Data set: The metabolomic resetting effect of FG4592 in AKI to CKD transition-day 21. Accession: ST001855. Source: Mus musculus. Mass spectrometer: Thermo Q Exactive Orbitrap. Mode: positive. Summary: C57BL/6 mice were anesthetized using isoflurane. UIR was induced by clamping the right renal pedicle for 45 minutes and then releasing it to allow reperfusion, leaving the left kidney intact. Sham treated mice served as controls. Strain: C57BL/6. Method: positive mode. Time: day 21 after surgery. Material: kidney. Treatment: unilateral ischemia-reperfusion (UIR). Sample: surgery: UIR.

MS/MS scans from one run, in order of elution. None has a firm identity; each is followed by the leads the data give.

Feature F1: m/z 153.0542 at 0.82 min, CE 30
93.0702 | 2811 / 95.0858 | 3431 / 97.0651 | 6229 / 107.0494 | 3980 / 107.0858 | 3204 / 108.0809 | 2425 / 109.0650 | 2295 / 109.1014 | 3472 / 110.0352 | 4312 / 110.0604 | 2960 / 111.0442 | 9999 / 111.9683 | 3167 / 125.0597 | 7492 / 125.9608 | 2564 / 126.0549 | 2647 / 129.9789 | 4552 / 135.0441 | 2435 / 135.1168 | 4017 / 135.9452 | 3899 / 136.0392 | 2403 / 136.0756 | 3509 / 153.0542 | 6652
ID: The ion is C8H9O3+. The spectrum may be mixed.

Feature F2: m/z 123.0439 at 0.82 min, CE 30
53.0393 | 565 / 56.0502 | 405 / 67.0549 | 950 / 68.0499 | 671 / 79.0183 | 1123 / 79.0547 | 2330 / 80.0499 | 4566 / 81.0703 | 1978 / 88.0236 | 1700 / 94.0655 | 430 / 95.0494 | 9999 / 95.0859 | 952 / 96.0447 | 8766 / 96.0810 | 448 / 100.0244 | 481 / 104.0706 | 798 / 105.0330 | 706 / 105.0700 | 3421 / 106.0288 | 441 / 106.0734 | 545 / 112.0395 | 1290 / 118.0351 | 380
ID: Ion formula probably C7H7O2+. The spectrum may be mixed.

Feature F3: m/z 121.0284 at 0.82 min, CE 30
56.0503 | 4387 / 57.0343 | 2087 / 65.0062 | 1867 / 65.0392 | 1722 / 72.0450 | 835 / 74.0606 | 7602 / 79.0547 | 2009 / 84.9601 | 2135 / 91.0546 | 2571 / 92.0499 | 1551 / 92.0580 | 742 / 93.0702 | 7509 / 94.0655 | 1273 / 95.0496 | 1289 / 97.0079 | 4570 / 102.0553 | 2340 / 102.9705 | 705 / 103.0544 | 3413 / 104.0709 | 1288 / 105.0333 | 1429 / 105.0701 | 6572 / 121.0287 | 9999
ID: The ion is C7H5O2+. Possibly formed in the source. The spectrum may be mixed.

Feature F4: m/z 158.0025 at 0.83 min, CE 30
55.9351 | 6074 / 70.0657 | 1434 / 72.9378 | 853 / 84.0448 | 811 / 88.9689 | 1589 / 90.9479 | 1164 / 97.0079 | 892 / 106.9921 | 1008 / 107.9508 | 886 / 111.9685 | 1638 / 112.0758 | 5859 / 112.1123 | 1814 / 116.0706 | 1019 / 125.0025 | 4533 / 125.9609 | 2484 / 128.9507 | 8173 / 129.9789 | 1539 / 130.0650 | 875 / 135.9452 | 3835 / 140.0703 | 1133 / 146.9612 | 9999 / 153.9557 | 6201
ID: Likely iron adduct ion: FeC5H10O2+. The spectrum may be mixed.

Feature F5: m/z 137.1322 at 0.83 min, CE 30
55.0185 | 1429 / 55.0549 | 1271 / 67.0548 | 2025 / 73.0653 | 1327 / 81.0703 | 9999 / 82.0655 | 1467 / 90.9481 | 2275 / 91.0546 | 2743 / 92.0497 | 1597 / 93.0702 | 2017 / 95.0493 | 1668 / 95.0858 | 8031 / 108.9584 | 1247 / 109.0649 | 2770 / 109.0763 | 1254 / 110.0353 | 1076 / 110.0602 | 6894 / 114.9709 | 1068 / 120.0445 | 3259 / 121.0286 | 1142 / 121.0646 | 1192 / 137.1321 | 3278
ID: The ion is C10H17+. The spectrum may be mixed.

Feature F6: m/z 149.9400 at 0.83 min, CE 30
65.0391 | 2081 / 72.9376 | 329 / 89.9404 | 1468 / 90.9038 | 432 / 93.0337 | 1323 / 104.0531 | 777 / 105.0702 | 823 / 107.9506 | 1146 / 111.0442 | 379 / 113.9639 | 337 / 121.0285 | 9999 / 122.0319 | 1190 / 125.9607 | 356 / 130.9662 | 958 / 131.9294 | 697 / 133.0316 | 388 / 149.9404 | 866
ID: No confident match or formula. The spectrum may be mixed.

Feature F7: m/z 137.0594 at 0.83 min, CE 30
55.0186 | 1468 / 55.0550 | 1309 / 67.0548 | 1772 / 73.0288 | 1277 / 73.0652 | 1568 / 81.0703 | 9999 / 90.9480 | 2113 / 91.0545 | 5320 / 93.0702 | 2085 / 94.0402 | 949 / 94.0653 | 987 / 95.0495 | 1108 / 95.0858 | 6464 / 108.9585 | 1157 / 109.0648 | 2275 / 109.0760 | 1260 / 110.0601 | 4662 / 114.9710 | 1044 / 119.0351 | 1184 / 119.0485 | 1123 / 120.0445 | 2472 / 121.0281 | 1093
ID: Likely formula C8H8O2 ([M+H]+, ion C8H9O2+). The spectrum may be mixed.
Peak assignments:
55.0186 C3H3O+ loss of C5H6O
55.0550 C4H7+ loss of C4H2O2
67.0548 C5H7+ loss of C3H2O2
73.0288 C3H5O2+ loss of C5H4
81.0703 C6H9+ loss of C2O2
91.0545 C7H7+ loss of CH2O2
93.0702 C7H9+ loss of CO2
95.0495 C6H7O+ loss of C2H2O
109.0648 C7H9O+ loss of CO
119.0485 C8H7O+ loss of H2O
121.0281 C7H5O2+ loss of CH4
Structure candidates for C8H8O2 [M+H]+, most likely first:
0.15 Phenylacetic acid, O=C(O)Cc1ccccc1
0.85 something else

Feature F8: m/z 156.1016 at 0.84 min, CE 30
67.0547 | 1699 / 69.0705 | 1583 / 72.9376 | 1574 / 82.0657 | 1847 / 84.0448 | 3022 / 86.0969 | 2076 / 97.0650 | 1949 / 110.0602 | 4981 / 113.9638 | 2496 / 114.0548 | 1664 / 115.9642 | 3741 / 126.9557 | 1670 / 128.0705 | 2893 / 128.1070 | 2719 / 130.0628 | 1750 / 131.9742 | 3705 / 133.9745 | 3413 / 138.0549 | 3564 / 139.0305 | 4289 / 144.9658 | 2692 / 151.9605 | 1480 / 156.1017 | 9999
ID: The ion is C8H14NO2+. The spectrum may be mixed.
